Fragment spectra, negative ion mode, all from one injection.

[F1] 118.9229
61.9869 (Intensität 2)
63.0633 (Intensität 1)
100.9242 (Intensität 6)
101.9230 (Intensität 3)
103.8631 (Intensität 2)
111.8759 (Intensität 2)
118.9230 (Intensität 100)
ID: Likely inorganic or metal-containing ion. RT = 31.1 min CE 21.5.

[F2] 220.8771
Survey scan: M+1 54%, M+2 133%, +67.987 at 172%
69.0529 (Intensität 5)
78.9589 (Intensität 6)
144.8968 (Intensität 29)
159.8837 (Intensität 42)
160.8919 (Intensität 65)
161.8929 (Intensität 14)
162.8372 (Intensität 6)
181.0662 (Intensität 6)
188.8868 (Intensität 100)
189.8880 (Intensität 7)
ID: Likely inorganic or metal-containing ion. RT = 31.1 min CE 21.5.

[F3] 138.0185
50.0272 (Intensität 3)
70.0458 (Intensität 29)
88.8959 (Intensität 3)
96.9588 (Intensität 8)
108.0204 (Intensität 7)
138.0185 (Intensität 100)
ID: Likely inorganic or metal-containing ion. A better scan would help confirm this. RT = 31.1 min CE 21.5.

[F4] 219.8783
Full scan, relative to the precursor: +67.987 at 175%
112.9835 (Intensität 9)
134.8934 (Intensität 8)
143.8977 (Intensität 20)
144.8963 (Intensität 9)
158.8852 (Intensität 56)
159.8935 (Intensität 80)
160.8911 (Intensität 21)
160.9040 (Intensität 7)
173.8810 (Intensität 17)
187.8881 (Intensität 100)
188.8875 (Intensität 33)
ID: Likely inorganic or metal-containing ion. RT = 31.1 min CE 21.5.

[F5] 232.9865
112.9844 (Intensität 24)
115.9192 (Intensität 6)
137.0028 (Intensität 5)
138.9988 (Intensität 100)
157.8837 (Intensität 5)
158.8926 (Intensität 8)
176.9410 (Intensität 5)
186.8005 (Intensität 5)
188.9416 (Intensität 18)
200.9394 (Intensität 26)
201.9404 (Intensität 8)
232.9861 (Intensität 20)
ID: Likely inorganic or metal-containing ion. The spectrum may be mixed. RT = 31.1 min CE 21.5.

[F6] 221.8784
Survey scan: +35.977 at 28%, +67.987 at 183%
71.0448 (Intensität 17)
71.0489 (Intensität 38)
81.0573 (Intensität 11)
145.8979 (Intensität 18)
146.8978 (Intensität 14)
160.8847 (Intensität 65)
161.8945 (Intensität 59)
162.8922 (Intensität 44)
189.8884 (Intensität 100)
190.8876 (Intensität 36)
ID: Likely inorganic or metal-containing ion. RT = 31.1 min CE 21.5.

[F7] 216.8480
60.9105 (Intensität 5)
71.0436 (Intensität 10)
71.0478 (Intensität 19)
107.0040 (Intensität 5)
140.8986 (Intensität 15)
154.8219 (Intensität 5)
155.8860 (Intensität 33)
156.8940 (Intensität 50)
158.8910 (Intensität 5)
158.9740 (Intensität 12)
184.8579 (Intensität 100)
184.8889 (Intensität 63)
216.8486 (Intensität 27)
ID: Likely inorganic or metal-containing ion. The spectrum may be mixed. RT = 31.1 min CE 21.5.

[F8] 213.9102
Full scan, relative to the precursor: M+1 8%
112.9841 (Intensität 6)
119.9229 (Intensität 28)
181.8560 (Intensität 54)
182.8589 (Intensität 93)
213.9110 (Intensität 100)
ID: Likely inorganic or metal-containing ion. RT = 31.1 min CE 21.5.

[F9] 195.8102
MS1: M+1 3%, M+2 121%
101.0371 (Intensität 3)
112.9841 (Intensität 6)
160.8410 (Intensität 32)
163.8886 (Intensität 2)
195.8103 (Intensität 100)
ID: Likely inorganic or metal-containing ion. RT = 31.2 min CE 21.5.

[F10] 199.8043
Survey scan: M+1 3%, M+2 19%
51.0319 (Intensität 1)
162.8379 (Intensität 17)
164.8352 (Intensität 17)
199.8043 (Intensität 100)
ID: Likely inorganic or metal-containing ion. A better scan would help confirm this. RT = 31.2 min CE 21.5.

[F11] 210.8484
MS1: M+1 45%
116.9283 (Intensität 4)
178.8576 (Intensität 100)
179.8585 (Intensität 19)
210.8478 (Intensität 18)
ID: Likely inorganic or metal-containing ion. RT = 31.2 min CE 21.5.

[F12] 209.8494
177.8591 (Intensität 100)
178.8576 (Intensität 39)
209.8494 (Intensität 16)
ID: Likely inorganic or metal-containing ion. RT = 31.2 min CE 21.5.

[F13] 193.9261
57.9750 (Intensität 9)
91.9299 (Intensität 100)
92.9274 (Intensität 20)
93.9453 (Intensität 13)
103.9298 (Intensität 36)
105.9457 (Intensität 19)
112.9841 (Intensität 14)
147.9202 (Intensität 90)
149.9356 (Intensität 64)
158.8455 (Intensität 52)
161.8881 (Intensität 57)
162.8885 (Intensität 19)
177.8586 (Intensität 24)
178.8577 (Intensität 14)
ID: Likely inorganic or metal-containing ion. The spectrum may be mixed. RT = 31.2 min CE 21.5.

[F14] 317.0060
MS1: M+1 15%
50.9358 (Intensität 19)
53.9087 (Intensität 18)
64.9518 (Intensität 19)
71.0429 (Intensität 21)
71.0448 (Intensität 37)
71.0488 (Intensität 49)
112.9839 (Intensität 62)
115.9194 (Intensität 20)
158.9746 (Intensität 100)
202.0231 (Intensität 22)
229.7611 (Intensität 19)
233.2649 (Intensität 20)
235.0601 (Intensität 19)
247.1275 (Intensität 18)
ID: Likely inorganic or metal-containing ion. A better scan would help confirm this. RT = 31.2 min CE 21.5.

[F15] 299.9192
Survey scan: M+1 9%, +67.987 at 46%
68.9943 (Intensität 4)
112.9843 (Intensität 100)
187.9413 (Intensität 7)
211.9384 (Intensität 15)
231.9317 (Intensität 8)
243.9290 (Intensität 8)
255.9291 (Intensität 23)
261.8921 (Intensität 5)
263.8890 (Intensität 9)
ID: Likely inorganic or metal-containing ion. RT = 31.2 min CE 21.5.

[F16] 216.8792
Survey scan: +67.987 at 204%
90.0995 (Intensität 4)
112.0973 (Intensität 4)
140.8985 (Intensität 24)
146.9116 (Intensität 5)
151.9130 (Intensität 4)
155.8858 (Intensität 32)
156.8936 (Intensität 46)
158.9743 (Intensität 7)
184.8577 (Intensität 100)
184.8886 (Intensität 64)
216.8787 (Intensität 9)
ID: Likely inorganic or metal-containing ion. RT = 31.2 min CE 21.5.

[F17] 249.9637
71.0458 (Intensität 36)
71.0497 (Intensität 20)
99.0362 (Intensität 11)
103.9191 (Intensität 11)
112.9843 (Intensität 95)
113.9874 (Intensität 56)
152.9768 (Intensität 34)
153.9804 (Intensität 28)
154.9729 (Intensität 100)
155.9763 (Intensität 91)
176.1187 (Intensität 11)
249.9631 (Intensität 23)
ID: Likely inorganic or metal-containing ion. The spectrum may be mixed. RT = 31.2 min CE 21.5.

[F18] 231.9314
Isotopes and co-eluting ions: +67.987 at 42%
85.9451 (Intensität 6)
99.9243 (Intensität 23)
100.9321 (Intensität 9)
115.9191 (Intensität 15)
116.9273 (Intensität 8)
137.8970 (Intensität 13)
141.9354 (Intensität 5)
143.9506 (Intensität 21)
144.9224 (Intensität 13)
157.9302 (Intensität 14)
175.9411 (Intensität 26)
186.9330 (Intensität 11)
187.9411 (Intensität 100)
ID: Likely inorganic or metal-containing ion. RT = 31.2 min CE 21.5.

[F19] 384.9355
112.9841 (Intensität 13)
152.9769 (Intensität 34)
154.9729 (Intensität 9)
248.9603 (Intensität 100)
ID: Likely inorganic or metal-containing ion. RT = 31.2 min CE 21.5.

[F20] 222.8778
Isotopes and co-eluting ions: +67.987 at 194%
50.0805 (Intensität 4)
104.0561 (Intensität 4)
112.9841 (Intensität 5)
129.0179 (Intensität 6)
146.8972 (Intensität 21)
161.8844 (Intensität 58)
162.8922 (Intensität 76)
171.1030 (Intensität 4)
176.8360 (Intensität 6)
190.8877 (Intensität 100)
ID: Likely inorganic or metal-containing ion. RT = 31.2 min CE 21.5.

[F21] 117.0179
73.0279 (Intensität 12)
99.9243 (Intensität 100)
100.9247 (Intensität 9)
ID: Likely inorganic or metal-containing ion. The spectrum may be mixed. RT = 31.2 min CE 21.5.

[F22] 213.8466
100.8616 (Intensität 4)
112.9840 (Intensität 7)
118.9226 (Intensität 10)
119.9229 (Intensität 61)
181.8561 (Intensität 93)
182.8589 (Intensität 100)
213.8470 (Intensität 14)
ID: Likely inorganic or metal-containing ion. The spectrum may be mixed. RT = 31.2 min CE 21.5.

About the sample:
Species: Solanum lycopersicum
Mass spectrometer: Thermo Q Exactive Plus Orbitrap
Material: roots
Strain: Moneymaker
Method: C30 reversed phase, negative mode
Treatment: control (no waterlogging)
Extract: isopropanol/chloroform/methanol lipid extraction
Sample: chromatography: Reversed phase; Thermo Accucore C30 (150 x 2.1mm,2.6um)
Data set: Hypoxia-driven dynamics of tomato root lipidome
